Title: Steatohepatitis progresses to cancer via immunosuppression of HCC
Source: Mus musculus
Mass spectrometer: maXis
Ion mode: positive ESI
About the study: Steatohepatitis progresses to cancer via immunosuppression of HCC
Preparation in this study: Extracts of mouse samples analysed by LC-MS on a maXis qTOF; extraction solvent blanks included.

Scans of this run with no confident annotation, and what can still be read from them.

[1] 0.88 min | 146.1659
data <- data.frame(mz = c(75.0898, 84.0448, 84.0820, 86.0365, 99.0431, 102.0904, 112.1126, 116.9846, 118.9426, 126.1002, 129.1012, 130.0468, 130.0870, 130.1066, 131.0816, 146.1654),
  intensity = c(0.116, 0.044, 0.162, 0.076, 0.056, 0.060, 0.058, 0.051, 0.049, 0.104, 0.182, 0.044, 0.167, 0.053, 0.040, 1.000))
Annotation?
Ion formula probably C7H20N3+. A better scan would help confirm this.

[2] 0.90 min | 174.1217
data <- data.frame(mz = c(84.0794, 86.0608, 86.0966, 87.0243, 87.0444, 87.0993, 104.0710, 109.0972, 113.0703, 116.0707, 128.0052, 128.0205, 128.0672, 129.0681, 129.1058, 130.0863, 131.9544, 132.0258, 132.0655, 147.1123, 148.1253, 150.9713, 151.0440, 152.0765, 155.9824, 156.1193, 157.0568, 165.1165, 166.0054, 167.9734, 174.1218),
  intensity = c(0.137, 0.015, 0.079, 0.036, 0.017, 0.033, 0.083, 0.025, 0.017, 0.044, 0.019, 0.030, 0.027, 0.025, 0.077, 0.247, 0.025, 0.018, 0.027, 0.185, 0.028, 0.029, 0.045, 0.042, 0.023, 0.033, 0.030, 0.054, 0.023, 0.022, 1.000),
  assignment = c("C5H10N+ (loss of C2H6N2O2)", "C4H8NO+ (loss of C3H8N2O)", "C5H12N+ (loss of C2H4N2O2)", NA, "C4H7O2+ (loss of C3H9N3)", NA, "C4H10NO2+ (loss of C3H6N2)", NA, "C5H9N2O+ (loss of C2H7NO)", "C5H10NO2+ (loss of C2H6N2)", NA, NA, NA, NA, NA, "C6H12NO2+ (loss of CH4N2)", NA, NA, NA, "C6H15N2O2+ (loss of HCN)", NA, NA, NA, NA, NA, NA, NA, NA, NA, NA, "C7H16N3O2+ (precursor)"))
Annotation?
Ion formula probably C7H16N3O2+. A better scan would help confirm this. Estimated probability 0.71.

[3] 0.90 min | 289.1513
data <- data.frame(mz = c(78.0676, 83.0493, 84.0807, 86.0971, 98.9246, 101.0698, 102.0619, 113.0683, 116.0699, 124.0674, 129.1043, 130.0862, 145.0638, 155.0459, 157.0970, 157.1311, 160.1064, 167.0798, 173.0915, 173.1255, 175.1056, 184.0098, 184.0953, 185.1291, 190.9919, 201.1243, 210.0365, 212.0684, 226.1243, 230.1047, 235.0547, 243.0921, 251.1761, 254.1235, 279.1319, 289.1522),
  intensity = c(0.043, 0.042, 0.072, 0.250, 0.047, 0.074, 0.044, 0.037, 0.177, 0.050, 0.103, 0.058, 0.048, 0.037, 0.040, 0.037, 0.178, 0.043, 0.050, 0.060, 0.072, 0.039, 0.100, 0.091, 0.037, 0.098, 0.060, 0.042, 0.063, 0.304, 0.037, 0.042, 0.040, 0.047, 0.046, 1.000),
  assignment = c(NA, "C5H7O+", "C5H10N+", "C5H12N+", NA, "C4H9N2O+", NA, NA, "C5H10NO2+", NA, NA, "C6H12NO2+", NA, "C6H7N2O3+", "C7H13N2O2+", NA, "C6H14N3O2+", "C8H11N2O2+", "C7H13N2O3+", NA, "C7H15N2O3+", NA, NA, "C9H17N2O2+", NA, "C9H17N2O3+ (loss of C2H4N2O2)", NA, NA, NA, NA, NA, NA, NA, NA, NA, "C11H21N4O5+ (precursor)"))
Which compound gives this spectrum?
Likely formula C11H20N4O5 ([M+H]+, ion C11H21N4O5+). A better scan would help confirm this. Estimated probability 0.88.

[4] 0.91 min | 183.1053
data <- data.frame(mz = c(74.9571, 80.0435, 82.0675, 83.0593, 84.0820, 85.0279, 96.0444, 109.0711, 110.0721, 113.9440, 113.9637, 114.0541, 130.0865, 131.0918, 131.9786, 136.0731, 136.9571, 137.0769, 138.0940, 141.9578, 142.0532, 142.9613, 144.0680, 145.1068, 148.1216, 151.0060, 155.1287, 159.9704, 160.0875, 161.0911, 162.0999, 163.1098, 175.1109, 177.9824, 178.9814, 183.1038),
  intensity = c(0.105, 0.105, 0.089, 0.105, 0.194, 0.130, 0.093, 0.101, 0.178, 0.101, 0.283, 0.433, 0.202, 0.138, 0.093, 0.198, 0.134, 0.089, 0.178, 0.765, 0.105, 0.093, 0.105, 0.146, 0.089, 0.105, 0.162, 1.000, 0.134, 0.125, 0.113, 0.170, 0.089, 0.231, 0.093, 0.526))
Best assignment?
Likely inorganic or metal-containing ion. A better scan would help confirm this. Estimated probability 0.77.

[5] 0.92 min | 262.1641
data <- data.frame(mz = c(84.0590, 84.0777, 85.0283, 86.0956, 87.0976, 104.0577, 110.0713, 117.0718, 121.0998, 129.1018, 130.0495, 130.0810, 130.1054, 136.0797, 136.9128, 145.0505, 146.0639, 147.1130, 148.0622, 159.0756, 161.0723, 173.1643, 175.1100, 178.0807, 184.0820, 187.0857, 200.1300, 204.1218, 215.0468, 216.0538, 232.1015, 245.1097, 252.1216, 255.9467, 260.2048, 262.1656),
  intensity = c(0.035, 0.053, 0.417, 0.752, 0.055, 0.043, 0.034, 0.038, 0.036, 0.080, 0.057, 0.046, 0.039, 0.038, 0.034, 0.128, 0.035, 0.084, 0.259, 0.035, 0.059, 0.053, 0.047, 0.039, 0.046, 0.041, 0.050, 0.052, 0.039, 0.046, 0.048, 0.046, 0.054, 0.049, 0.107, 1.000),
  assignment = c(NA, NA, "C4H5O2+", "C5H12N+", NA, NA, NA, NA, "C9H13+", NA, "C5H8NO3+", NA, NA, NA, NA, "C6H9O4+", NA, NA, NA, NA, NA, NA, NA, NA, NA, NA, "C10H18NO3+ (loss of C2H6O2)", "C9H18NO4+ (loss of C3H6O)", NA, NA, NA, NA, NA, NA, NA, "C12H24NO5+ (precursor)"))
What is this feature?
Likely formula C12H23NO5 ([M+H]+, ion C12H24NO5+). A better scan would help confirm this. Estimated probability 0.74.

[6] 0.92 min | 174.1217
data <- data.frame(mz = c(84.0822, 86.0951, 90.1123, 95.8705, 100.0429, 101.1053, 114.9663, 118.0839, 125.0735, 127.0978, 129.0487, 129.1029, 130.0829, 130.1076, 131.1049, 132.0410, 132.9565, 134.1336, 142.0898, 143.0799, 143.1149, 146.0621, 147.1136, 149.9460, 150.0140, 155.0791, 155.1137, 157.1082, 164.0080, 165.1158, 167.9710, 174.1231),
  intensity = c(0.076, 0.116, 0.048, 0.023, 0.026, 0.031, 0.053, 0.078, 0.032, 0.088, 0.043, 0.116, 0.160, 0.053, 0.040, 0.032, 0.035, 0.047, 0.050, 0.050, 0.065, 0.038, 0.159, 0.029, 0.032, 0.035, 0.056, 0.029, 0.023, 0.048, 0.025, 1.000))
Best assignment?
Ion formula probably C7H16N3O2+. A better scan would help confirm this.

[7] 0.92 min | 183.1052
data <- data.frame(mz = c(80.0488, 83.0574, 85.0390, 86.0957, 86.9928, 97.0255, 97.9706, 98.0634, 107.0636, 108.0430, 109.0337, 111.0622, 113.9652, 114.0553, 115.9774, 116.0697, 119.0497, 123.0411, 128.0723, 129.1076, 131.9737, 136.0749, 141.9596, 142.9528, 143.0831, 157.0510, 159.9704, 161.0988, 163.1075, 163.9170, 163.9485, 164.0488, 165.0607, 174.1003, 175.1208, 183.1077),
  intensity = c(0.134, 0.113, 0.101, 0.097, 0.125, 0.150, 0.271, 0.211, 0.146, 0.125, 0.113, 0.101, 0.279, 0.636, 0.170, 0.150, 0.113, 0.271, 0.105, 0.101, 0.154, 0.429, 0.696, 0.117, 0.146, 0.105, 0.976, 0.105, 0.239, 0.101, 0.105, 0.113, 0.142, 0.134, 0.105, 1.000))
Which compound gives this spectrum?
Likely inorganic or metal-containing ion. A better scan would help confirm this. Estimated probability 0.76.

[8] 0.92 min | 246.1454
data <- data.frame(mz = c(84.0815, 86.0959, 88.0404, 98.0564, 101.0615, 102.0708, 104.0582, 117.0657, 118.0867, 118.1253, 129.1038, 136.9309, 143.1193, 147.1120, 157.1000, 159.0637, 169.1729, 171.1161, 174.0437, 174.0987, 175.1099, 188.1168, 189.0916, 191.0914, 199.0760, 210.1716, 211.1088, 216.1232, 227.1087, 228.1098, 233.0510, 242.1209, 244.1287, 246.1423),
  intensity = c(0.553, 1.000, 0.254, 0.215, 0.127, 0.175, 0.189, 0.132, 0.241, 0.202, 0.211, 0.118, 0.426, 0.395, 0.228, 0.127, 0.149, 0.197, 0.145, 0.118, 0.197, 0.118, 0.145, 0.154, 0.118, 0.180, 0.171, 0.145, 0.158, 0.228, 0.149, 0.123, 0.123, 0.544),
  assignment = c("C5H10N+", "C5H12N+", "C3H6NO2+", NA, NA, NA, NA, "C4H9N2O2+", "C5H12NO2+", NA, "C6H13N2O+", NA, "C7H15N2O+", "C6H15N2O2+ (loss of C4H5NO2)", NA, NA, NA, NA, NA, NA, NA, NA, NA, NA, NA, NA, "C10H15N2O3+ (loss of H2O + NH3)", NA, NA, NA, NA, NA, NA, "C10H20N3O4+ (precursor)"))
Annotation?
Tentatively Asparaginyl-Isoleucine, CCC(C)C(NC(=O)C(N)CC(N)=O)C(=O)O or a related isomer (C10H19N3O4, [M+H]+). A better scan would help confirm this. Estimated probability 0.66.
Structure candidates for C10H19N3O4 [M+H]+, most likely first: 0.36 Asparaginyl-Isoleucine, CCC(C)C(NC(=O)C(N)CC(N)=O)C(=O)O; 0.03 Asn-Leu, CC(C)CC(NC(=O)C(N)CC(N)=O)C(=O)O; 0.61 something else

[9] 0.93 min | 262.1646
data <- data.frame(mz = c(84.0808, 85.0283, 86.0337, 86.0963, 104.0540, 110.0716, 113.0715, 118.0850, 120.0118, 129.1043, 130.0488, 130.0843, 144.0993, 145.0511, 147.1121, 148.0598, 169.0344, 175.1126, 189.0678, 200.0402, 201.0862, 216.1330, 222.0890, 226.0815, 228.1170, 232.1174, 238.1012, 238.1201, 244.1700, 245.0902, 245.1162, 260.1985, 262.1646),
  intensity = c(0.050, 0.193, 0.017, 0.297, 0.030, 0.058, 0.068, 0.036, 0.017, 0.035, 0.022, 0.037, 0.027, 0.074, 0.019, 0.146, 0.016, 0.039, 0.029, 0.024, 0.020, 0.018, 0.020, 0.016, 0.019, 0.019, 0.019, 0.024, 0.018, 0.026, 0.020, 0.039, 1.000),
  assignment = c("C5H10N+", "C4H5O2+", NA, "C5H12N+", NA, NA, NA, "C5H12NO2+", NA, NA, "C5H8NO3+", NA, NA, "C6H9O4+", NA, "C5H10NO4+", NA, NA, NA, NA, NA, NA, NA, NA, NA, "C10H18NO5+ (loss of C2H6)", NA, NA, NA, NA, NA, NA, "C12H24NO5+ (precursor)"))
What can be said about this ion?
Likely formula C12H23NO5 ([M+H]+, ion C12H24NO5+). A better scan would help confirm this. Estimated probability 0.73.

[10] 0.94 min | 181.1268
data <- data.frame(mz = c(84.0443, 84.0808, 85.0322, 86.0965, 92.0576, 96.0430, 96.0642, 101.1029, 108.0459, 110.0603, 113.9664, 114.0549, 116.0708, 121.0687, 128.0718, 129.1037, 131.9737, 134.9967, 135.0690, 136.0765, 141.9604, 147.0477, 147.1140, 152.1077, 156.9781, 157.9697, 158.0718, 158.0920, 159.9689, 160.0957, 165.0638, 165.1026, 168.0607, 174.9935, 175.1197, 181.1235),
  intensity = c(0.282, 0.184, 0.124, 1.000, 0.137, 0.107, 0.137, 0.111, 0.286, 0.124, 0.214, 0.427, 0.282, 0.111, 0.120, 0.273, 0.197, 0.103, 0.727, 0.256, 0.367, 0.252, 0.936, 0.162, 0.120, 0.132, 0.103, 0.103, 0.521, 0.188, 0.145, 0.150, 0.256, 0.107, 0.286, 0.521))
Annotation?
Formula: undetermined. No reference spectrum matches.

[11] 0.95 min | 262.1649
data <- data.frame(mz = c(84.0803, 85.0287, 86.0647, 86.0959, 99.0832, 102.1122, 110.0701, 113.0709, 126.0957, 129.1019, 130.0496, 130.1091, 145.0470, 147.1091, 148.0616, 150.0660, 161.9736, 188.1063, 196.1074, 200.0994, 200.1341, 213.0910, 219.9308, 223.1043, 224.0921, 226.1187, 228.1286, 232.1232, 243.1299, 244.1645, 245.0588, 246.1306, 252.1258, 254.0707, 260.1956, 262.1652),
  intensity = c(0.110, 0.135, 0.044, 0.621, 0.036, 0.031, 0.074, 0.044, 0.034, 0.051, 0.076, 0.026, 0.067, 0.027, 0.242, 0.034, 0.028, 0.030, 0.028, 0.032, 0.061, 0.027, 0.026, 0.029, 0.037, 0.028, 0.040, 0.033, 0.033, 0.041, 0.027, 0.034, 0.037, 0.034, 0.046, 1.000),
  assignment = c("C5H10N+", "C4H5O2+", NA, "C5H12N+", NA, NA, NA, NA, NA, NA, "C5H8NO3+", NA, NA, NA, "C5H10NO4+", NA, NA, NA, NA, NA, NA, NA, NA, NA, NA, NA, NA, NA, NA, NA, NA, NA, NA, NA, NA, "C12H24NO5+ (precursor)"))
Which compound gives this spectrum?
Likely formula C12H23NO5 ([M+H]+, ion C12H24NO5+). A better scan would help confirm this. Estimated probability 0.74.

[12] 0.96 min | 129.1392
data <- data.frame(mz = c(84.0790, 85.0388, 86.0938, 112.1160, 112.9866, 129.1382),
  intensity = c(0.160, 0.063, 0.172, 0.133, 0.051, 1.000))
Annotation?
Likely formula C7H16N2 ([M+H]+, ion C7H17N2+).

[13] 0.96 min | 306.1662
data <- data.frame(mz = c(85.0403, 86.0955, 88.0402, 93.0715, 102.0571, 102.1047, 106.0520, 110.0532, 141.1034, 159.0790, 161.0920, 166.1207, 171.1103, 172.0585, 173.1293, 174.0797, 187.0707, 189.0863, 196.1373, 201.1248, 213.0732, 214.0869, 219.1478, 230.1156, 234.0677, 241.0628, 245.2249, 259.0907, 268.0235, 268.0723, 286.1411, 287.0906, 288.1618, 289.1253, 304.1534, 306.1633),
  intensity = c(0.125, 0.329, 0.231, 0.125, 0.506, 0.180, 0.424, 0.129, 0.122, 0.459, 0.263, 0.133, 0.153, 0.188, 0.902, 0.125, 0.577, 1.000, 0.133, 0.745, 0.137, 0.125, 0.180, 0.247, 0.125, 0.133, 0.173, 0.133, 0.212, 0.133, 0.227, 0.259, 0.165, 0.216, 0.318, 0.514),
  assignment = c("C3H5N2O+", "C5H12N+", "C3H6NO2+", "C7H9+", NA, NA, NA, NA, "C7H13N2O+", NA, "C6H13N2O3+", NA, NA, "C7H10NO4+", "C8H17N2O2+", NA, "C7H11N2O4+", "C7H13N2O4+", NA, "C9H17N2O3+", "C10H13O5+ (loss of C2H11N3O)", NA, NA, NA, NA, NA, NA, NA, NA, NA, NA, NA, NA, NA, NA, "C12H24N3O6+ (precursor)"))
Best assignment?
Ion formula probably C12H24N3O6+. A better scan would help confirm this. Estimated probability 0.78.
Structure candidates for C12H23N3O6 [M+H]+, most likely first: 0.10 Ser-Leu-Ser, CC(C)CC(NC(=O)C(N)CO)C(=O)NC(CO)C(=O)O; 0.09 Leu-Ser-Ser, CC(C)CC(N)C(=O)NC(CO)C(=O)NC(CO)C(=O)O; 0.08 Thr-Val-Ser, CC(C)C(NC(=O)C(N)C(C)O)C(=O)NC(CO)C(=O)O; 0.07 Ser-Ile-Ser, CCC(C)C(NC(=O)C(N)CO)C(=O)NC(CO)C(=O)O; 0.03 Ile-Ser-Ser, CCC(C)C(N)C(=O)NC(CO)C(=O)NC(CO)C(=O)O; 0.63 something else

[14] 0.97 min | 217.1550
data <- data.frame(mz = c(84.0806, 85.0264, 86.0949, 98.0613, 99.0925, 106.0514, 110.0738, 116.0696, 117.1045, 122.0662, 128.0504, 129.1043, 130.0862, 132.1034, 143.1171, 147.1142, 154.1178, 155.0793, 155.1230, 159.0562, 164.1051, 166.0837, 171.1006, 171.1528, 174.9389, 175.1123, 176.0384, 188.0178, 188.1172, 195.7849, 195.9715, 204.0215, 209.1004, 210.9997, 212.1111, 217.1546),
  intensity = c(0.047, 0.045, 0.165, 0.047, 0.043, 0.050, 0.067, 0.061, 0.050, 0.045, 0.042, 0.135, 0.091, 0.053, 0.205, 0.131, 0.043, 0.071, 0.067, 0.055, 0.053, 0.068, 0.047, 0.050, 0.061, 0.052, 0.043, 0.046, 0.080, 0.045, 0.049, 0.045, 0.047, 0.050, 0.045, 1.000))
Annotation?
Ion formula probably C10H21N2O3+. A better scan would help confirm this.

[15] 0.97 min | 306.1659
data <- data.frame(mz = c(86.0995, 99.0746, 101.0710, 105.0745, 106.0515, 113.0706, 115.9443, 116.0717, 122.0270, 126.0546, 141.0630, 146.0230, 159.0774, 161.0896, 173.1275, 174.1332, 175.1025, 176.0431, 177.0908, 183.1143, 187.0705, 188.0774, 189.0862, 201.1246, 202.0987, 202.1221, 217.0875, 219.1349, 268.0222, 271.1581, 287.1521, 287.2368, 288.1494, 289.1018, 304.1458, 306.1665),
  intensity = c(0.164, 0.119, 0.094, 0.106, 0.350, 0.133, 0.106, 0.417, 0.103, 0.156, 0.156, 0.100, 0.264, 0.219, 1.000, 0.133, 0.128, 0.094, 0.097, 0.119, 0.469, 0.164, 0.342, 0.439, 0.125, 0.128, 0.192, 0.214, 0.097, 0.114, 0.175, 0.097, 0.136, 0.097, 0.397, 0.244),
  assignment = c(NA, NA, "C4H9N2O+", NA, NA, "C5H9N2O+", NA, "C5H10NO2+", NA, "C6H8NO2+", NA, NA, "C6H11N2O3+", NA, "C8H17N2O2+", NA, NA, NA, "C11H13O2+", "C9H15N2O2+", "C7H11N2O4+", NA, "C7H13N2O4+", "C9H17N2O3+", "C11H12N3O+", NA, NA, "C9H19N2O4+ (loss of C3H5NO2)", NA, NA, NA, NA, NA, NA, NA, "C12H24N3O6+ (precursor)"))
Best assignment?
Ion formula probably C12H24N3O6+. A better scan would help confirm this. Estimated probability 0.81.
Structure candidates for C12H23N3O6 [M+H]+, most likely first: 0.10 Ser-Leu-Ser, CC(C)CC(NC(=O)C(N)CO)C(=O)NC(CO)C(=O)O; 0.09 Leu-Ser-Ser, CC(C)CC(N)C(=O)NC(CO)C(=O)NC(CO)C(=O)O; 0.08 Thr-Val-Ser, CC(C)C(NC(=O)C(N)C(C)O)C(=O)NC(CO)C(=O)O; 0.07 Ser-Ile-Ser, CCC(C)C(NC(=O)C(N)CO)C(=O)NC(CO)C(=O)O; 0.03 Ile-Ser-Ser, CCC(C)C(N)C(=O)NC(CO)C(=O)NC(CO)C(=O)O; 0.63 something else

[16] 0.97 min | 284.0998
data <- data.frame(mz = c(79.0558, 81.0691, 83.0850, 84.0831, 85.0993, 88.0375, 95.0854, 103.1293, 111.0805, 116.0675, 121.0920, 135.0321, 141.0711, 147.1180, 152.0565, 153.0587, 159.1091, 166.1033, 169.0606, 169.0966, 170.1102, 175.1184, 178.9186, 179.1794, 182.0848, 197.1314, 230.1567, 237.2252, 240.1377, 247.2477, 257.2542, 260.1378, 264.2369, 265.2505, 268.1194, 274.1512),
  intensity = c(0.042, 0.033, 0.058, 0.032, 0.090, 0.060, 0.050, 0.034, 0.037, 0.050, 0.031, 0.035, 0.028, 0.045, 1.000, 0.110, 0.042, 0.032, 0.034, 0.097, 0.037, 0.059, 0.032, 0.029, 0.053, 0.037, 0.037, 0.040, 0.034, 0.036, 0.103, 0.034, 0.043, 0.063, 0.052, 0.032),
  assignment = c("C6H7+", NA, "C6H11+", NA, NA, NA, "C7H11+", NA, NA, NA, NA, NA, NA, NA, "C5H6N5O+", NA, NA, NA, NA, "C8H13N2O2+", NA, NA, NA, NA, NA, NA, NA, NA, NA, NA, NA, NA, NA, NA, NA, NA))
Which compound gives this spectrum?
Likely formula C10H13N5O5 ([M+H]+, ion C10H14N5O5+). Estimated probability 0.76.
